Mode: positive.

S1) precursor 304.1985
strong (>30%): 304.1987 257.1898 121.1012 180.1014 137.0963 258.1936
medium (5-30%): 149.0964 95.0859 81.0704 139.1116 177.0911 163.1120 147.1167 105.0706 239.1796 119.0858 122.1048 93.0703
Tentative composition C19H27O3+. The selected precursor is its M+1 isotope peak. RT 335 s.

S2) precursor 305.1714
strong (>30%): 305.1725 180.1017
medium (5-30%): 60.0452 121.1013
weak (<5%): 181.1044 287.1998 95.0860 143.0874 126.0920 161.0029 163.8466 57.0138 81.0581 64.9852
By mass alone: 126.0920 C7H12NO+, 121.1013 C9H13+, 95.0860 C7H11+. RT 322 s.

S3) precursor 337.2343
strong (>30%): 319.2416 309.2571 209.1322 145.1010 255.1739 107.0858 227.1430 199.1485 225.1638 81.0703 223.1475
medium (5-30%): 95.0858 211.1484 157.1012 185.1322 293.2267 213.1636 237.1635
Tentative composition C18H34NaO4+. Another ion of the same compound would help confirm this. RT 323 s.

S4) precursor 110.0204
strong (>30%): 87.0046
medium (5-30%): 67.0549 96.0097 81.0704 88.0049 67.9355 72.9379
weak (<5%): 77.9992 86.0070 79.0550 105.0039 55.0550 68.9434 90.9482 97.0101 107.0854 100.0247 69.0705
Likely magnesium adduct ion: MgC2H4N3O+. A better scan would help confirm this. RT 333 s.

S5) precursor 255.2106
strong (>30%): 255.2103 [precursor]
medium (5-30%): 232.1221 223.1164 131.0856 [C10H11+] 173.1325 [C13H17+ loss of C6H10] 199.1475 [C15H19+ loss of C4H8] 159.1169 [C12H15+ loss of C7H12] 133.1012 [C10H13+] 185.1323 [C14H17+ loss of C5H10] 145.1013 [C11H13+] 171.1173 [C13H15+ loss of C6H12] 107.0857 [C8H11+] 143.0857 [C11H11+] 157.1012 [C12H13+ loss of C7H14] 121.1014 [C9H13+] 161.1319 [C12H17+ loss of C7H10] 95.0859 [C7H11+] 227.1788 [C17H23+ loss of C2H4]
Tentative composition C19H27+. RT 334 s.

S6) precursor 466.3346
strong (>30%): 75.0270 [C3H7S+]
medium (5-30%): 92.0534 [C3H10NS+] 430.3138 [C27H44NOS+ loss of 2 H2O] 418.3305 339.2680 [C24H35O+] 466.3328 [precursor] 448.3248 [C27H46NO2S+ loss of H2O] 321.2587 [C24H33+] 161.1328 [C12H17+]
weak (<5%): 133.1009 [C10H13+] 147.1165 [C11H15+] 81.0705 [C6H9+] 121.1016 159.1170 85.0654 215.1795 201.1635 431.3158
[M+H]+ of C27H47NO3S; a weak lead is CSCCNC(=O)CCC(C)C1CCC2C3CCC4CC(O)CCC4(C)C3CC(O)C12C or something close to it. RT 319 s.
Possible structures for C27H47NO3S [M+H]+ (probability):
  CSCCNC(=O)CCC(C)C1CCC2C3CCC4CC(O)CCC4(C)C3CC(O)C12C 0.32
  CSCCNC(=O)CCC(C)C1CCC2C3C(O)CC4CC(O)CCC4(C)C3CCC12C 0.19
  not listed 0.49

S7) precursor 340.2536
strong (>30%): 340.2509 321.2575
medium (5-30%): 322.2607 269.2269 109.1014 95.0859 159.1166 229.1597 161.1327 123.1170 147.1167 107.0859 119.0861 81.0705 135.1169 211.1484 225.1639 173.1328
By mass alone: 135.1169 C10H15+, 123.1170 C9H15+, 119.0861 C9H11+, 109.1014 C8H13+, 107.0859 C8H11+, 95.0859 C7H11+. RT 324 s.

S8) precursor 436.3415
strong (>30%): 81.0704 [C6H9+] 355.2628 [C24H35O2+ loss of C2H11NO2] 145.1015 [C11H13+] 119.0857 [C9H11+] 234.8896 79.9782 62.9746
Tentatively Maxacalcitol, C=C1C(=CC=C2CCCC3(C)C2CCC3C(C)OCCC(C)(C)O)CC(O)CC1O (C26H42O4, [M+NH4]+). RT 326 s.
Possible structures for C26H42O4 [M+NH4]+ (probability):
  Maxacalcitol, C=C1C(=CC=C2CCCC3(C)C2CCC3C(C)OCCC(C)(C)O)CC(O)CC1O 0.56
  not listed 0.44

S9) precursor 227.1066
strong (>30%): 227.1067 [precursor] 117.0702 [C9H9+] 149.0598 [C9H9O2+ loss of C6H6]
medium (5-30%): 91.0548 [C7H7+] 121.0650 [C8H9O+] 167.0856 [C13H11+ loss of C2H4O2] 143.0855 [C11H11+ loss of C4H4O2] 129.0701 [C10H9+ loss of C5H6O2] 212.0832 [C14H12O2+•] 123.0443 [C7H7O2+] 131.0857 [C10H11+ loss of C5H4O2] 135.0442 [C8H7O2+ loss of C7H8] 195.0804 [C14H11O+ loss of CH4O] 103.0547 [C8H7+]
weak (<5%): 194.0724 [C14H10O+•] 97.0289 [C5H5O2+] 105.0702 [C8H9+] 209.0962 [C15H13O+ loss of H2O]
Tentatively Pinosylvin methyl ether, COc1cc(O)cc(C=Cc2ccccc2)c1 (C15H14O2, [M+H]+). RT 330 s.
Possible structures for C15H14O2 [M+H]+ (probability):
  Pinosylvin methyl ether, COc1cc(O)cc(C=Cc2ccccc2)c1 0.65
  C=C1C(OC)=CC(=O)C1C=Cc1ccccc1 0.04
  5-methoxy-2-[(E)-2-phenylethenyl]phenol, COc1ccc(C=Cc2ccccc2)c(O)c1 0.03
  not listed 0.28

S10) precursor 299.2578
strong (>30%): 253.1949 159.1168 [C12H15+]
medium (5-30%): 211.1481 95.0859 [C7H11+] 83.0861 [C6H11+] 69.0706 [C5H9+] 117.0700 [C9H9+] 97.1016 [C7H13+] 133.1013 [C10H13+] 254.1985 155.0857 81.0705 [C6H9+] 197.1326 109.1016 [C8H13+] 147.1170 [C11H15+] 111.1172 [C8H15+] 145.1010 [C11H13+] 169.1012
Tentative composition C18H35O3+. RT 324 s.
Possible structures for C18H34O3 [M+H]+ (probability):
  FA 18:1+1O, CCCCCCCCC1OC1CCCCCCCC(=O)O 0.07
  not listed 0.93

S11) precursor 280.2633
strong (>30%): 280.2632 [precursor]
medium (5-30%): 95.0861 [C7H11+] 67.0550 [C5H7+] 81.0705 [C6H9+] 69.0705 [C5H9+] 56.0503 [C3H6N+] 262.2533 [C18H32N+ loss of H2O] 55.0551 [C4H7+] 83.0862 [C6H11+] 107.0859 [C8H11+] 109.1016 [C8H13+] 250.2528 [C17H32N+ loss of CH2O] 121.1012 [C9H13+]
weak (<5%): 105.0705 [C8H9+] 123.1172 [C9H15+] 111.1173 [C8H15+] 93.0705 [C7H9+] 79.0550 [C6H7+]
A weak lead: SPB 18:2;O2, C18H35NO2, [M+H-H2O]+. RT 329 s.

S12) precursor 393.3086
strong (>30%): 393.3087 [precursor] 126.0527 [C4H9NNaO2+] 335.3030 [C19H40N2NaO+ loss of C2H2O2] 290.2453 [C17H33NNaO+]
medium (5-30%): 268.2635 [C17H34NO+] 336.3068 291.2492
weak (<5%): 269.2658 197.0448 299.0905 95.0860 287.0915 179.0339 127.0557 367.3547 97.1019 64.9069 58.0659
Likely Myristamidopropyl betaine, CCCCCCCCCCCCCC(=O)NCCC[N+](C)(C)CC(=O)[O-] or a close isomer (C21H42N2O3, [M+Na]+). Class: Carboxylic acids and derivatives. RT 333 s.
Possible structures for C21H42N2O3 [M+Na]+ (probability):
  Myristamidopropyl betaine, CCCCCCCCCCCCCC(=O)NCCC[N+](C)(C)CC(=O)[O-] 0.73
  not listed 0.27

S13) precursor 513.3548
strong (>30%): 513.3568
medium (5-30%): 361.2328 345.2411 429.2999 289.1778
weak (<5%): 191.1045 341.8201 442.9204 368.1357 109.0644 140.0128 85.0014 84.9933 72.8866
Tentative composition C30H50NaO5+. A better scan would help confirm this. RT 333 s.

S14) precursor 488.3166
strong (>30%): 488.3164 [precursor]
medium (5-30%): 86.0971 [C5H12N+] 132.1019 [C6H14NO2+] 107.0861 [C8H11+] 447.2422
weak (<5%): 135.1165 [C10H15+] 339.2698 470.3696 109.1016 [C8H13+] 159.1166 [C12H15+] 321.2590 149.1330 [C11H17+] 147.1161 [C11H15+] 55.0549 [C4H7+] 161.1327 [C12H17+] 133.1012 [C10H13+] 81.0704 [C6H9+] 134.8859
[M+Na]+ of C27H47NO3S; a weak lead is CSCCNC(=O)CCC(C)C1CCC2C3CCC4CC(O)CCC4(C)C3CC(O)C12C or something close to it. Another ion of the same compound would help confirm this. RT 319 s.

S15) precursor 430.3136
strong (>30%): 75.0270 [C3H7S+] 430.3132 [precursor] 92.0534 [C3H10NS+]
medium (5-30%): 161.1324 [C12H17+] 81.0704 [C6H9+] 339.2675 175.1478 [C13H19+] 201.1637 [C15H21+] 135.1174 [C10H15+] 321.2584 [C24H33+] 215.1796 [C16H23+] 174.0948 [C8H16NOS+] 95.0860 [C7H11+] 93.0705 [C7H9+] 107.0860 [C8H11+] 121.1014 [C9H13+] 159.1171 [C12H15+] 133.1012 [C10H13+]
Ion C27H44NOS+, likely [M+H-2H2O]+ of C27H47NO3S; structure open. RT 320 s.
Possible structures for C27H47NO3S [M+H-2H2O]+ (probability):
  CSCCNC(=O)CCC(C)C1CCC2C3C(O)CC4CC(O)CCC4(C)C3CCC12C 0.24
  CSCCNC(=O)CCC(C)C1CCC2C3CC(O)C4CC(O)CCC4(C)C3CCC12C (in silico) 0.11
  CSCCNC(=O)CCC(C)C1CCC2C3CCC4CC(O)CCC4(C)C3CC(O)C12C 0.04
  not listed 0.61

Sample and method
Organism: Rattus norvegicus
MS platform: Q Exactive
Latitude and longitude as deposited: 42.06 N, 87.67 W
Strain: Sprague Dawley
Treatment: prebiotic diet (GOS and polydextrose)
Method: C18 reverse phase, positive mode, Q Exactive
Extract: methanol-water methanol-water (1:1)
Material: feces
Time: time point 2
Study: ONR Primary - Stool and Plasma
